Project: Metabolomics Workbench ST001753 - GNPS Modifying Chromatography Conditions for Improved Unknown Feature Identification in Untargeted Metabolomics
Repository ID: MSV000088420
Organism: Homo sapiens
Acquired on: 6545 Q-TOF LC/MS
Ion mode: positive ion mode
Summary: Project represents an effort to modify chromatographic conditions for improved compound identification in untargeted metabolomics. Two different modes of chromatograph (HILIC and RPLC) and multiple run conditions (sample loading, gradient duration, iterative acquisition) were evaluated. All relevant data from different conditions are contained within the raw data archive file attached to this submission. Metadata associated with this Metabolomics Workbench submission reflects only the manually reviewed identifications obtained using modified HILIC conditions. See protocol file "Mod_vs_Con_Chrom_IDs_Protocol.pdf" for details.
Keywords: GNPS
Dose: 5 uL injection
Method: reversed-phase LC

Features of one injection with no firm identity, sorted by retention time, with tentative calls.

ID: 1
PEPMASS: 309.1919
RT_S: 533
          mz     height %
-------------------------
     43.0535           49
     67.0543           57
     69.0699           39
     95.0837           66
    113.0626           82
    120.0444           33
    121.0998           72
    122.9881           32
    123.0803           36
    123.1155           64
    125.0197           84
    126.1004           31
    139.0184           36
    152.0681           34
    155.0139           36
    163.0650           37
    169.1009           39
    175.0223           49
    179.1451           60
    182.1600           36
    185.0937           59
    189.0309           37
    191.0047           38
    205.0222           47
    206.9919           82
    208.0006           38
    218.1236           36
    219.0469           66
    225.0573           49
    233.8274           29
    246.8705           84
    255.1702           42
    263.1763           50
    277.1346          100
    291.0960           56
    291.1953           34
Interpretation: Fragments with one fitting formula: 169.1009 C13H13+, 69.0699 C5H9+, 67.0543 C5H7+, 43.0535 C3H7+.

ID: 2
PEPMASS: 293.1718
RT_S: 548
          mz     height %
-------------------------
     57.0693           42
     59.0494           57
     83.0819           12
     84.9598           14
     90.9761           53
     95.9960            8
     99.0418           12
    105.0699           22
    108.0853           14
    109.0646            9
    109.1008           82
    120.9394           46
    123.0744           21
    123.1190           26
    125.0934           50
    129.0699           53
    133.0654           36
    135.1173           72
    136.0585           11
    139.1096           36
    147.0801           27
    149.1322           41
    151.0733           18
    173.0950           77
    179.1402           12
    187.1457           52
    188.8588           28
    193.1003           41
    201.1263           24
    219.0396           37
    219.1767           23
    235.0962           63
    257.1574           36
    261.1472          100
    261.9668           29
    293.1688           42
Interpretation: Fragments with one fitting formula: 149.1322 C11H17+, 135.1173 C10H15+, 109.1008 C8H13+, 59.0494 C3H7O+, 57.0693 C4H9+.

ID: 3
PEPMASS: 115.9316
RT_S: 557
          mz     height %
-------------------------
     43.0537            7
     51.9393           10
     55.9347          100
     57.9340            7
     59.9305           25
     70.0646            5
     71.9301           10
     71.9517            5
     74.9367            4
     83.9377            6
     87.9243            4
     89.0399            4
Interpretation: Likely inorganic or metal-containing ion.

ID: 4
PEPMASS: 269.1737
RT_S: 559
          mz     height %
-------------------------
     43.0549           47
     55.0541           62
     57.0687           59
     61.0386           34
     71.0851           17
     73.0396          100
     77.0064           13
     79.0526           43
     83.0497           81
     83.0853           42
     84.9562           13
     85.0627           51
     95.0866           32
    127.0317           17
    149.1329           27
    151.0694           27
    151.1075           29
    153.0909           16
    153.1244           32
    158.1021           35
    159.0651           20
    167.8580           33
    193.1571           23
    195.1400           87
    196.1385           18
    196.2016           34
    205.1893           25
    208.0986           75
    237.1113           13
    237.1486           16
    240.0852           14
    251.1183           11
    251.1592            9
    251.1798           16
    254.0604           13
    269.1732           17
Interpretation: Fragments with one fitting formula: 149.1329 C11H17+, 95.0866 C7H11+, 83.0853 C6H11+, 83.0497 C5H7O+, 71.0851 C5H11+, 57.0687 C4H9+, 55.0541 C4H7+, 43.0549 C3H7+.

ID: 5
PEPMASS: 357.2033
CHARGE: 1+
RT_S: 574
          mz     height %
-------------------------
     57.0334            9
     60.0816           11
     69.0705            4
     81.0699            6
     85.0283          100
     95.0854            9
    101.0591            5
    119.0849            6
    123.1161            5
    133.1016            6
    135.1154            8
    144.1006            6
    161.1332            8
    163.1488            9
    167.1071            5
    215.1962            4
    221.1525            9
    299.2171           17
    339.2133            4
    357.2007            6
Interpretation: Tentative composition C20H30NaO4+. Another ion of the same compound would help confirm this.
Annotated peaks: 357.2007 C20H30NaO4+ precursor; 167.1071 C10H15O2+; 163.1488 C12H19+; 161.1332 C12H17+; 133.1016 C10H13+; 123.1161 C9H15+; 119.0849 C9H11+; 101.0591 C5H9O2+; 95.0854 C7H11+; 85.0283 C4H5O2+; 81.0699 C6H9+; 69.0705 C5H9+; 57.0334 C3H5O+

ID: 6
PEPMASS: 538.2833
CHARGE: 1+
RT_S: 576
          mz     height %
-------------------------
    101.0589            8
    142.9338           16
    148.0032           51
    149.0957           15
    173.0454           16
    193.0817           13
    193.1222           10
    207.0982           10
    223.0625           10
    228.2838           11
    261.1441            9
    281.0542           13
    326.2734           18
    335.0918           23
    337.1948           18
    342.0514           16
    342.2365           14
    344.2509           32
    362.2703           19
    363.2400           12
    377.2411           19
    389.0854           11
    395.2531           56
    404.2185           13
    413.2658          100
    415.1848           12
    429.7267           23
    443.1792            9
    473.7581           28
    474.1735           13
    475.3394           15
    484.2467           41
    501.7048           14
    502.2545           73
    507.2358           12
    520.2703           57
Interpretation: Likely formula C26H45NO7S ([M+Na]+, ion C26H45NNaO7S+). Likely class: Steroids and steroid derivatives.
Annotated peaks: 520.2703 C26H43NNaO6S+ loss of H2O; 507.2358 C25H40NaO7S+ loss of CH5N; 413.2658 C24H38NaO4+; 335.0918 C15H20NaO5S+; 261.1441 C14H22NaO3+; 223.0625 C8H15O5S+; 207.0982 C10H16NaO3+; 193.1222 C12H17O2+; 173.0454 C7H9O5+; 149.0957 C10H13O+; 101.0589 C5H9O2+
Structure candidates for C26H45NO7S [M+Na]+, most likely first: CC(CCC(=O)NCCS(=O)(=O)O)C1CCC2C3(O)CCC4CC(O)CCC4(C)C3CC(O)C12C 9%; CC(CCC(=O)NCCS(=O)(=O)O)C1CCC2C3CC(O)C4CC(O)CCC4(C)C3CC(O)C12C 4%; other 87%

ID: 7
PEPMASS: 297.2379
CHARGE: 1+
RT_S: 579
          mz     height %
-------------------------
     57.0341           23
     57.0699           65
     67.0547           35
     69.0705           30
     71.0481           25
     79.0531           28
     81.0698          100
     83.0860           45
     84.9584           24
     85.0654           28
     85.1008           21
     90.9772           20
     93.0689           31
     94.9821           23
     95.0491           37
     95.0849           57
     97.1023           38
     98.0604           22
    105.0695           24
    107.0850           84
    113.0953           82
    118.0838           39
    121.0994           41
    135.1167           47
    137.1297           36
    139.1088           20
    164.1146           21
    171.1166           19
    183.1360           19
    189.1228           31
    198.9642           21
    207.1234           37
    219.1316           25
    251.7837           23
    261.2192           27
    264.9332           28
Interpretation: Fragments with one fitting formula: 135.1167 C10H15+, 95.0849 C7H11+, 85.1008 C6H13+, 85.0654 C5H9O+, 83.0860 C6H11+, 81.0698 C6H9+, 69.0705 C5H9+, 67.0547 C5H7+, 57.0699 C4H9+, 57.0341 C3H5O+.

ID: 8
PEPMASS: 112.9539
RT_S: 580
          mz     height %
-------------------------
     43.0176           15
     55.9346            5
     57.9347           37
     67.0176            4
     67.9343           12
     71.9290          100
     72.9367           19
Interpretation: Likely inorganic or metal-containing ion.

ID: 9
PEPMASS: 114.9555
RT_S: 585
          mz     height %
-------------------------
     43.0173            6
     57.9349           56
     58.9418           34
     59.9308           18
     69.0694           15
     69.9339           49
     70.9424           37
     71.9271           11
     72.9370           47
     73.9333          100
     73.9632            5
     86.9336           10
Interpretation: Likely inorganic or metal-containing ion.

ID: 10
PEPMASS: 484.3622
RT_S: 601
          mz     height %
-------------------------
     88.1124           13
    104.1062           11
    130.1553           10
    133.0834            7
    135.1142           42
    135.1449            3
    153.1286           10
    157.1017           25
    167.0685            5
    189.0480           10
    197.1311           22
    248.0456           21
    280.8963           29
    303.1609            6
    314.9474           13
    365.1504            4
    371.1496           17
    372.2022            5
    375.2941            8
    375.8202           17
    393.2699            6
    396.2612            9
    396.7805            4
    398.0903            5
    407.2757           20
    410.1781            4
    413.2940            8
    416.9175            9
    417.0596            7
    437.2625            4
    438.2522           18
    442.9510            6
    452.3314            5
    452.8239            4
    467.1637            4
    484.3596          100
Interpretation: Fragments with one fitting formula: 157.1017 C12H13+, 104.1062 C5H14NO+, 88.1124 C5H14N+. Often a marker: 104.1062 (choline); isomers are possible.

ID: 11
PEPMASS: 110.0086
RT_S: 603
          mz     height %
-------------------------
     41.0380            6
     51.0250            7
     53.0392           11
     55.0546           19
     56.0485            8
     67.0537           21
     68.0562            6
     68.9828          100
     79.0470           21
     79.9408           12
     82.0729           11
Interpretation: Unassigned.

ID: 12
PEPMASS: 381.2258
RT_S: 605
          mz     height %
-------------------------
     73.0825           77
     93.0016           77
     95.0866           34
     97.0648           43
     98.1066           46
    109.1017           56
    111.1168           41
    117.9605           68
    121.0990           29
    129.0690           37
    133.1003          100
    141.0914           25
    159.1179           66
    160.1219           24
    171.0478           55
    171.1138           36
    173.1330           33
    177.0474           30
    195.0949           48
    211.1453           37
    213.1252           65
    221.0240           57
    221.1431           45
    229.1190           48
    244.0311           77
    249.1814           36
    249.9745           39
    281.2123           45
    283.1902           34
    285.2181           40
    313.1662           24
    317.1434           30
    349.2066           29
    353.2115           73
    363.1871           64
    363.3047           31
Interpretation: Precursor loses C5H8O4 to 249.1814. Fragments with one fitting formula: 173.1330 C13H17+, 141.0914 C8H13O2+, 111.1168 C8H15+, 109.1017 C8H13+, 95.0866 C7H11+.

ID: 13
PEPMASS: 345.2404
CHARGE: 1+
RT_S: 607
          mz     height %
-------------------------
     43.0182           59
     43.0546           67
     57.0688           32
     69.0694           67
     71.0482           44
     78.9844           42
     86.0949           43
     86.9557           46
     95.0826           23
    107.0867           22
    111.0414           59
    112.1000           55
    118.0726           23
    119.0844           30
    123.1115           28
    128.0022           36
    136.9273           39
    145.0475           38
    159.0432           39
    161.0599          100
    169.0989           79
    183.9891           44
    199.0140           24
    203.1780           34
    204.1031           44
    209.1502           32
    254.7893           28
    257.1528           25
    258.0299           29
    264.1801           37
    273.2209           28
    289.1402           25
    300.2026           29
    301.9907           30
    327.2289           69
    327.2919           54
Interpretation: Precursor loses H2O to 327.2289. Fragments with one fitting formula: 69.0694 C5H9+, 57.0688 C4H9+, 43.0546 C3H7+, 43.0182 C2H3O+.

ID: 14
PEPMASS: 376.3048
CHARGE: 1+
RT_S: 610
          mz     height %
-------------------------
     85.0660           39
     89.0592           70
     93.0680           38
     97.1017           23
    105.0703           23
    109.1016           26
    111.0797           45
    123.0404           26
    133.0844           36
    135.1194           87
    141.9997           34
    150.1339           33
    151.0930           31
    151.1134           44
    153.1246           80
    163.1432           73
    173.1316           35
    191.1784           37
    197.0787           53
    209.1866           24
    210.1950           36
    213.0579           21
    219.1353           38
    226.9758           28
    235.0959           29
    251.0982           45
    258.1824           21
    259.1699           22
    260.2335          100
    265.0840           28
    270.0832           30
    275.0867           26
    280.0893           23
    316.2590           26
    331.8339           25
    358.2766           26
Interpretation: Fragments with one fitting formula: 163.1432 C7H19N2O2+, 109.1016 C8H13+, 105.0703 C8H9+, 97.1017 C7H13+, 89.0592 C4H9O2+. Often a marker: 89.0592 (polyethylene glycol unit); isomers are possible.

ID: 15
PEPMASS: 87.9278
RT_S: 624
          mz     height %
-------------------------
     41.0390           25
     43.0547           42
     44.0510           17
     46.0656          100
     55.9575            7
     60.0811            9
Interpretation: Unknown.

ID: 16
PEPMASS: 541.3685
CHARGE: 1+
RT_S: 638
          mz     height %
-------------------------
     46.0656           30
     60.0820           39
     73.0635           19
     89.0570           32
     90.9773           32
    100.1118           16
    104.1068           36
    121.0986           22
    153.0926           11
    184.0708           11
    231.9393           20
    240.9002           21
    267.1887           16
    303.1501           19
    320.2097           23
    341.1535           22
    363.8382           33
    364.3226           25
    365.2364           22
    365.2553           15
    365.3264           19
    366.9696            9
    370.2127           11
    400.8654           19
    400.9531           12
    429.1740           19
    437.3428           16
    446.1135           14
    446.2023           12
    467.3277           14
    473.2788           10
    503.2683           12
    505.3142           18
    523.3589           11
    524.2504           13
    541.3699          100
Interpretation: Precursor loses H2O to 523.3589. Fragments with one fitting formula: 104.1068 C5H14NO+, 100.1118 C6H14N+, 46.0656 C2H8N+. Often a marker: 104.1068 (choline); isomers are possible.
